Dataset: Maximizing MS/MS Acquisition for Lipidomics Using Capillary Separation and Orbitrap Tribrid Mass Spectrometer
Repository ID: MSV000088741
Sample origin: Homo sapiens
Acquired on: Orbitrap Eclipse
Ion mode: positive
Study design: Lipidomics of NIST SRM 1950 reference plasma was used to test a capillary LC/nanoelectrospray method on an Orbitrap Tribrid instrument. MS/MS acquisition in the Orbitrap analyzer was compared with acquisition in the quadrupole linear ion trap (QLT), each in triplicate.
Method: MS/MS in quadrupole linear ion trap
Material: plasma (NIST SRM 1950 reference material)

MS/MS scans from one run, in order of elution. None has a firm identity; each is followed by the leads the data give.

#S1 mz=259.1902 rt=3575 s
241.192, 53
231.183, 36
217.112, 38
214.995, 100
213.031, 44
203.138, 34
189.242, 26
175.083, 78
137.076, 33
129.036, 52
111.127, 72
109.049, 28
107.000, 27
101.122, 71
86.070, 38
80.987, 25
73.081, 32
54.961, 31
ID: Not annotated.

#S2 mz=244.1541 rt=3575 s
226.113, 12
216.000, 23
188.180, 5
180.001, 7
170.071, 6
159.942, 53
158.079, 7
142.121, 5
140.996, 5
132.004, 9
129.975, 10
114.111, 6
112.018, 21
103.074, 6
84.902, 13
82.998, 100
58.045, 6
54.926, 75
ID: The ion is C12H22NO4+. A better scan would help confirm this. Some main peaks are unassigned, so the spectrum may be mixed.

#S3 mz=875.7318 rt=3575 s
831.007, 8
799.533, 5
761.889, 6
731.821, 10
686.381, 7
642.968, 6
638.245, 10
635.582, 7
617.343, 5
597.819, 5
562.466, 5
522.877, 5
510.721, 5
486.712, 9
449.836, 26
449.358, 100 = C26H50NaO4+
448.944, 8
367.965, 5
ID: Tentative composition C52H100NaO8+. Another ion of the same compound would help confirm this. Estimated probability 0.62.

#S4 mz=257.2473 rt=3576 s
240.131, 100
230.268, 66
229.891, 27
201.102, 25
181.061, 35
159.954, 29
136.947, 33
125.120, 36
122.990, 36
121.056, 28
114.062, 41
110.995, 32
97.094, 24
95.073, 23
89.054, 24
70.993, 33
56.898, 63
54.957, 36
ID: Tentative composition C16H33O2+. Some main peaks are unassigned, so the spectrum may be mixed.

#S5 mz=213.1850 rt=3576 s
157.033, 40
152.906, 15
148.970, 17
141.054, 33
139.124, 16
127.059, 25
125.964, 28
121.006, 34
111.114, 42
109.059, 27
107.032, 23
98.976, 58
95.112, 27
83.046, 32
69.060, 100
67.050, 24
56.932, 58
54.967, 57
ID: Tentative composition C13H25O2+. Some main peaks are unassigned, so the spectrum may be mixed.

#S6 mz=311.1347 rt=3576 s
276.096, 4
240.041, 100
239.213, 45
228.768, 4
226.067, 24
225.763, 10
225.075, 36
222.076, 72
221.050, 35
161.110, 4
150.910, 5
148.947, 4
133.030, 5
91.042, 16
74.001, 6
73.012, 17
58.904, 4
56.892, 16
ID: Likely siloxane background ion. A better scan would help confirm this. Estimated probability 0.93.

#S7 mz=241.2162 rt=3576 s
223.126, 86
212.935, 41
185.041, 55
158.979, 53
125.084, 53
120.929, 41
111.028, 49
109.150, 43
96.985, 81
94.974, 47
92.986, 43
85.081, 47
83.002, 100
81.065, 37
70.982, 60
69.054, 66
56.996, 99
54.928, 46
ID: Tentative composition C15H29O2+. Some main peaks are unassigned, so the spectrum may be mixed.

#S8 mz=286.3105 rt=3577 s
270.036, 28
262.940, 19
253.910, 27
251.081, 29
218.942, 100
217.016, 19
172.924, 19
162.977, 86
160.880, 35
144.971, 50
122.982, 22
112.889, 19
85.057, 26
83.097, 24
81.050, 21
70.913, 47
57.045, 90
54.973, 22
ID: Tentative composition C18H40NO+. Some main peaks are unassigned, so the spectrum may be mixed.

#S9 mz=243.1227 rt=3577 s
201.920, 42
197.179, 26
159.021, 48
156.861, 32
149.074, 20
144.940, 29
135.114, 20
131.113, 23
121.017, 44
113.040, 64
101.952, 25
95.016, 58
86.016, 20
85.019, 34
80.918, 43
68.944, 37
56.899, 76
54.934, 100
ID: No confident match or formula.

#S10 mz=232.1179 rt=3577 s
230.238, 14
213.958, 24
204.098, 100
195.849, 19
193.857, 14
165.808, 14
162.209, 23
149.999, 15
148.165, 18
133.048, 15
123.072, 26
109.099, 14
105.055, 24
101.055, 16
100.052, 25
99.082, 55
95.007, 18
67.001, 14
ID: Tentative composition C10H18NO5+.

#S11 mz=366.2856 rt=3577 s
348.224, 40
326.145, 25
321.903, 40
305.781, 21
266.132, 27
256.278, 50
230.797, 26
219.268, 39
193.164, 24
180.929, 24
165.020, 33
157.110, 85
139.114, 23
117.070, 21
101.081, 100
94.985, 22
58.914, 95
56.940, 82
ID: Not annotated.

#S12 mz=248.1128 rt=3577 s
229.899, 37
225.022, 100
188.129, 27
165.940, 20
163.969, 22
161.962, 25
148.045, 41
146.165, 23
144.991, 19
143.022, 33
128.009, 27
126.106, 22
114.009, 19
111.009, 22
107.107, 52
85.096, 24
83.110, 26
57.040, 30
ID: Tentative composition C10H18NO6+. Some main peaks are unassigned, so the spectrum may be mixed.

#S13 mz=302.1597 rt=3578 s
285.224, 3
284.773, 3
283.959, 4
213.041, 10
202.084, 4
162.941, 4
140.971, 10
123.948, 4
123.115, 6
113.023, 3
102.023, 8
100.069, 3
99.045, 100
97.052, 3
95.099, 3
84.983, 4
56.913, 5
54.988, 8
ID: The ion is C14H24NO6+. A better scan would help confirm this.

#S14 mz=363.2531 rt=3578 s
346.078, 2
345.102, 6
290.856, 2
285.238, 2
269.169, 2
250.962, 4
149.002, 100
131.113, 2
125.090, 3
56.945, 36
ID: Tentative composition C22H35O4+. Some main peaks are unassigned, so the spectrum may be mixed.

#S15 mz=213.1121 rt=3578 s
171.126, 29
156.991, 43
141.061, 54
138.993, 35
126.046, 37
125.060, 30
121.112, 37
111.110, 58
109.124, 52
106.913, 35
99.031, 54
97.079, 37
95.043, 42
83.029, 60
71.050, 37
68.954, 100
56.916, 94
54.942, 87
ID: Tentative composition C11H17O4+. Some main peaks are unassigned, so the spectrum may be mixed.

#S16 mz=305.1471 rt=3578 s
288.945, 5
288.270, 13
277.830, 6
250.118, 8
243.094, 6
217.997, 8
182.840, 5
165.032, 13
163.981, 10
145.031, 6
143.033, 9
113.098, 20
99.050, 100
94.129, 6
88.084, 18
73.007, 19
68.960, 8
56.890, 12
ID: Tentative composition C14H22N2NaO4+. Another ion of the same compound would help confirm this. Some main peaks are unassigned, so the spectrum may be mixed.

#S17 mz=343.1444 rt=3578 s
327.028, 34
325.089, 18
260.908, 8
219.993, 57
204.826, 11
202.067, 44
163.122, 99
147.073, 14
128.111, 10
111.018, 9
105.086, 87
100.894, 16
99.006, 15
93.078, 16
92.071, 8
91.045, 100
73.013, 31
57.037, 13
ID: Unknown.

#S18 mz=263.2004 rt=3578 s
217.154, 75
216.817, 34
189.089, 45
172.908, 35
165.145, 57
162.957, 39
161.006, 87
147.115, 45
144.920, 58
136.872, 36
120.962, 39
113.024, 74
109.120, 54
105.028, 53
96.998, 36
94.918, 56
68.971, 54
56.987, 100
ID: Tentative composition C17H27O2+. Some main peaks are unassigned, so the spectrum may be mixed.

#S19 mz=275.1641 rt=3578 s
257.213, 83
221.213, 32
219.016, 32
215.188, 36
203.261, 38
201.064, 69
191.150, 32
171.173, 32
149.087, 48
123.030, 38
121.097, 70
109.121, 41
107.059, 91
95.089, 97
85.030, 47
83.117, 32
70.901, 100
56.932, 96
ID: Unknown.

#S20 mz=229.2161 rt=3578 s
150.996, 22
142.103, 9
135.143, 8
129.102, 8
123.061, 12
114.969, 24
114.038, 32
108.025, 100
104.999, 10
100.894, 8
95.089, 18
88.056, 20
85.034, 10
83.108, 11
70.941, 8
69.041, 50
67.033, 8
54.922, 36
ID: Unknown.

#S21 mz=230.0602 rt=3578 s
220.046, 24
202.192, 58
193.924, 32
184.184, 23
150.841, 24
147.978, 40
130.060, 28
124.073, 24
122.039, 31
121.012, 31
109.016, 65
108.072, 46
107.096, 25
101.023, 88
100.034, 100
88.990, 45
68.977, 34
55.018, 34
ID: No annotation.

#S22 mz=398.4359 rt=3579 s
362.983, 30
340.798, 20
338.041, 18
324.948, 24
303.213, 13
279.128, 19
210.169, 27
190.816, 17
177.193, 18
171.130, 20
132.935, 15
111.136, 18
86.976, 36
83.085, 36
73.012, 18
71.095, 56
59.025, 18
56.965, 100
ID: Unassigned.

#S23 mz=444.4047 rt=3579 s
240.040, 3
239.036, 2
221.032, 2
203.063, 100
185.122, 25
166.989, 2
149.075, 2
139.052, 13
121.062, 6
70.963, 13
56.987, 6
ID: Ion C26H54NO4+, likely [M+NH4]+ of C26H50O4; structure open. Some main peaks are unassigned, so the spectrum may be mixed.

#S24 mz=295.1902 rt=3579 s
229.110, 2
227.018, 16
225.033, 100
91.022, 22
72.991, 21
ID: Likely siloxane background ion. A better scan would help confirm this. Estimated probability 0.93.

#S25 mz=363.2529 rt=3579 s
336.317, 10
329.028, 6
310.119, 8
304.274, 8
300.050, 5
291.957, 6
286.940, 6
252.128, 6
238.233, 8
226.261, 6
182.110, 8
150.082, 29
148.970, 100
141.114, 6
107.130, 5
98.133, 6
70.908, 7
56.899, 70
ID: Tentative composition C22H35O4+. Some main peaks are unassigned, so the spectrum may be mixed.
